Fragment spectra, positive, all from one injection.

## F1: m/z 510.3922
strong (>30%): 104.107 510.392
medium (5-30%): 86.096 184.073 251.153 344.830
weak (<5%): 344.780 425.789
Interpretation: Likely formula C26H56NO6P ([M+H]+, ion C26H57NO6P+). Likely class: Glycerophospholipids. Elutes at 1254 s.
Peaks: 510.392: C26H57NO6P+ (precursor) | 184.073: C5H15NO4P+ | 104.107: C5H14NO+ | 86.096: C5H12N+

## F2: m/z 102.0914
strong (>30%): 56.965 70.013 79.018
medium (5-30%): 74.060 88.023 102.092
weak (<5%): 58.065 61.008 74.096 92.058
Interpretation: Ion formula probably C5H12NO+. This spectrum alone may not be enough to confirm it. Much of the strong signal is not assigned to this ion. Elutes at 1263 s.

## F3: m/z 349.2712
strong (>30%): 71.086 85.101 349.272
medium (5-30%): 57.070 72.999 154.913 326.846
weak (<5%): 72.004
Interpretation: Formula candidates: C20H38NaO3+ (score 0.13, explains 63%). Small ions: 85.101 C6H13+, 71.086 C5H11+, 57.070 C4H9+. Elutes at 1272 s.

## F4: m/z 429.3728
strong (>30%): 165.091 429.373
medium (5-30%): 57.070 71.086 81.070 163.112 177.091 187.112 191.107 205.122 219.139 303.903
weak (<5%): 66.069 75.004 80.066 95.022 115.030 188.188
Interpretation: Ion formula probably C29H49O2+. Likely class: Prenol lipids. Elutes at 1282 s.
Peaks: 429.373: C29H49O2+ (precursor) | 205.122: C13H17O2+ | 191.107: C12H15O2+ | 187.112: C13H15O+ | 177.091: C11H13O2+ | 165.091: C10H13O2+ | 163.112: C11H15O+ | 81.070: C6H9+ | 71.086: C5H11+ | 57.070: C4H9+
Ranked candidates: Cc1c(C)c2c(c(C)c1O)CCC(C)(C=CCC(C)CCCC(C)CCCC(C)C)O2 as [M+H]+: 0.20 | 13-hydroxy-alpha-tocopherol, Cc1c(C)c2c(c(C)c1O)CCC(C)(CCCC(C)CCCC(C)CCCC(C)CO)O2 as [M+H-H2O]+: 0.04 | Cc1c(C)c2c(c(C)c1O)CCC(C)(CCCC(C)CCCC(C)CCCC(C)(C)O)O2 as [M+H-H2O]+: 0.03 | Cc1c(C)c2c(c(C)c1O)CCC(C)(CCCC(C)CCCC(C)CCC1CC1C)O2 as [M+H]+: 0.03 | other: 0.70

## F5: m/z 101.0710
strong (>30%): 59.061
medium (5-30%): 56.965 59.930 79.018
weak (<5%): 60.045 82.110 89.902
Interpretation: Likely formula C4H8N2O ([M+H]+, ion C4H9N2O+). Elutes at 1286 s.
Peaks: 60.045: C2H6NO+ loss of C2H3N | 59.061: C2H7N2+ loss of C2H2O

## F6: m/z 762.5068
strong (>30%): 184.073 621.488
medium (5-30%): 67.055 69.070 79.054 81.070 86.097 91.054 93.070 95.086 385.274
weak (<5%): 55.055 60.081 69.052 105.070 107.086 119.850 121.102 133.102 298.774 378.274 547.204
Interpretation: Ion formula probably C43H73NO8P+. Likely class: Glycerophospholipids. A better scan would help confirm this. Elutes at 1295 s.
Peaks: 621.488: C41H65O4+ | 385.274: C25H37O3+ | 184.073: C5H15NO4P+ | 105.070: C8H9+ | 95.086: C7H11+ | 93.070: C7H9+ | 91.054: C7H7+ | 86.097: C5H12N+ | 81.070: C6H9+ | 79.054: C6H7+ | 69.070: C5H9+ | 67.055: C5H7+

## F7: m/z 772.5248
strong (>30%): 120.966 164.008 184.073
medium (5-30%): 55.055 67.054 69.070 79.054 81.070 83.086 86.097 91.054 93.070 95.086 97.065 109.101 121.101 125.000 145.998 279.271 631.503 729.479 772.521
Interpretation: Small ions: 121.101 C9H13+, 109.101 C8H13+, 97.065 C6H9O+, 95.086 C7H11+, 93.070 C7H9+, 91.054 C7H7+, 86.097 C5H12N+, 83.086 C6H11+, 81.070 C6H9+, 79.054 C6H7+, 69.070 C5H9+, 67.054 C5H7+, 55.055 C4H7+. Elutes at 1306 s.

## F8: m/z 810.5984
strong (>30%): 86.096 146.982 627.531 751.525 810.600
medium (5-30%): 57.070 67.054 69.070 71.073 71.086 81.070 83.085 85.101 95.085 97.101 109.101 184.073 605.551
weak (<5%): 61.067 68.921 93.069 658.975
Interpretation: Neutral losses: C3H9N to 751.525. Small ions: 109.101 C8H13+, 97.101 C7H13+, 95.085 C7H11+, 86.096 C5H12N+, 85.101 C6H13+, 83.085 C6H11+, 81.070 C6H9+, 71.086 C5H11+, 69.070 C5H9+, 67.054 C5H7+, 57.070 C4H9+. Elutes at 1307 s.

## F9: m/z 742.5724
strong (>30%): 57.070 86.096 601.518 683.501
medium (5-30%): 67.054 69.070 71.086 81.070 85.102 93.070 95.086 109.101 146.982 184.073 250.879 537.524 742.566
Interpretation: Small ions: 109.101 C8H13+, 95.086 C7H11+, 93.070 C7H9+, 86.096 C5H12N+, 81.070 C6H9+, 71.086 C5H11+, 69.070 C5H9+, 67.054 C5H7+, 57.070 C4H9+. Elutes at 1309 s.

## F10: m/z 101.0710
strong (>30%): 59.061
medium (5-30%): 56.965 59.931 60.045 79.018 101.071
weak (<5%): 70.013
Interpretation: Likely formula C4H8N2O ([M+H]+, ion C4H9N2O+). Elutes at 1316 s.
Peaks: 101.071: C4H9N2O+ (precursor) | 60.045: C2H6NO+ loss of C2H3N | 59.061: C2H7N2+ loss of C2H2O

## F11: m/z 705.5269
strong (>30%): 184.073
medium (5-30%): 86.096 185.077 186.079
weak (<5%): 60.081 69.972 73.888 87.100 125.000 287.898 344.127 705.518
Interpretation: Probably PC 30:1, C38H74NO8P, as [M+H]+. The selected precursor is its M+1 isotope peak. Elutes at 1330 s.

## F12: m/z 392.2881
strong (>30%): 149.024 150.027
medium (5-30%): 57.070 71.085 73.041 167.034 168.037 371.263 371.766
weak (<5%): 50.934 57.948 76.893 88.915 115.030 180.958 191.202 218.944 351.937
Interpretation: Small ions: 71.085 C5H11+, 57.070 C4H9+. Elutes at 1333 s.

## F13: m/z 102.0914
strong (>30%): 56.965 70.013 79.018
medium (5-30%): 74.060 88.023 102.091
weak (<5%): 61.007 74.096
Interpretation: Ion formula probably C5H12NO+. This spectrum alone may not be enough to confirm it. Much of the strong signal is not assigned to this ion. Elutes at 1337 s.

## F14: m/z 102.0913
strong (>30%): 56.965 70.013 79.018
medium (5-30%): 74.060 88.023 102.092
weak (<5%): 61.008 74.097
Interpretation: Ion formula probably C5H12NO+. This spectrum alone may not be enough to confirm it. Much of the strong signal is not assigned to this ion. Elutes at 1364 s.

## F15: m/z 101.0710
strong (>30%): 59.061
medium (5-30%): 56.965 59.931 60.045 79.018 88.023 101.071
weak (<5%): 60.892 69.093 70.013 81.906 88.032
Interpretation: Ion formula C4H9N2O+; adduct and structure open. A better scan would help confirm this. Elutes at 1377 s.
Peaks: 101.071: C4H9N2O+ (precursor) | 60.045: C2H6NO+ loss of C2H3N | 59.061: C2H7N2+ loss of C2H2O

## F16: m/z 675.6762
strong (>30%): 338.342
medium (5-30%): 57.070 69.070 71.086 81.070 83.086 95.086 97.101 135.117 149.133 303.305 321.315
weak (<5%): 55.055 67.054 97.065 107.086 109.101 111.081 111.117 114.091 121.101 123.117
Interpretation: Ion formula probably C44H87N2O2+. Elutes at 1380 s.
Peaks: 338.342: C22H44NO+ | 321.315: C22H41O+ | 303.305: C22H39+ | 149.133: C11H17+ | 135.117: C10H15+ | 121.101: C9H13+ | 111.117: C8H15+ | 109.101: C8H13+ | 97.101: C7H13+ | 95.086: C7H11+ | 83.086: C6H11+ | 81.070: C6H9+ | 71.086: C5H11+ | 69.070: C5H9+ | 57.070: C4H9+

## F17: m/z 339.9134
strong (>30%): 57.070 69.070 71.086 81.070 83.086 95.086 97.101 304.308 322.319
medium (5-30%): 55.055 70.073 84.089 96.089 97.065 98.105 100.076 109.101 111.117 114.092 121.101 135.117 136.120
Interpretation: Small ions: 135.117 C10H15+, 121.101 C9H13+, 114.092 C6H12NO+, 111.117 C8H15+, 109.101 C8H13+, 100.076 C5H10NO+, 97.101 C7H13+, 97.065 C6H9O+, 95.086 C7H11+, 83.086 C6H11+, 81.070 C6H9+, 71.086 C5H11+, 69.070 C5H9+, 57.070 C4H9+, 55.055 C4H7+. Elutes at 1383 s.

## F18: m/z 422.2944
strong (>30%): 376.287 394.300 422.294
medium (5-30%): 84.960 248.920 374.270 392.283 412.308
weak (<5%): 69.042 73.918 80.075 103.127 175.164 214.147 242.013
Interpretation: Formula candidates: C21H44NO5S+ (score 0.14, explains 42%). Neutral losses: CO to 394.300, CH2O to 392.283. Elutes at 1386 s.

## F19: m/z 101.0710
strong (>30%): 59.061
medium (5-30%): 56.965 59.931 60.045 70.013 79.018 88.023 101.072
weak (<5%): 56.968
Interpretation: Likely formula C4H8N2O ([M+H]+, ion C4H9N2O+). Elutes at 1398 s.
Peaks: 101.072: C4H9N2O+ (precursor) | 60.045: C2H6NO+ loss of C2H3N | 59.061: C2H7N2+ loss of C2H2O

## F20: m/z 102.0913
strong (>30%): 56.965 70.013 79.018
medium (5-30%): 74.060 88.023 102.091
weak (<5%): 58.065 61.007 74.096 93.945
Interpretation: Ion formula probably C5H12NO+. This spectrum alone may not be enough to confirm it. Much of the strong signal is not assigned to this ion. Elutes at 1409 s.

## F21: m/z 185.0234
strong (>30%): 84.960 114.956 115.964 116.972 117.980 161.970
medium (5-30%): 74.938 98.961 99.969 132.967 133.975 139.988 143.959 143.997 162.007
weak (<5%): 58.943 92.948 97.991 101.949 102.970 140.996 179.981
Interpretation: Reads as inorganic or metal-containing ion. Elutes at 1427 s.

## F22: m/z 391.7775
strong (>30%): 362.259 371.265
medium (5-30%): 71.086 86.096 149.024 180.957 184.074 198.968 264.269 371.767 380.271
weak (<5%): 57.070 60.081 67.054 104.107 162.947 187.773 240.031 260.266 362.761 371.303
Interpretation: Small ions: 86.096 C5H12N+, 71.086 C5H11+. Elutes at 1431 s.

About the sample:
Instrument: Q Exactive HF
Preparation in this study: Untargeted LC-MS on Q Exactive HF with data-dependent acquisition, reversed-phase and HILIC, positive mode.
Run type: pooled QC
Method: reversed-phase LC, positive mode, DDA
Title: Metabolomics Workbench ST001429 - GNPS MYC regulates ribosome biogenesis and mitochondrial gene expression programs through its interaction with Host Cell Factor-1
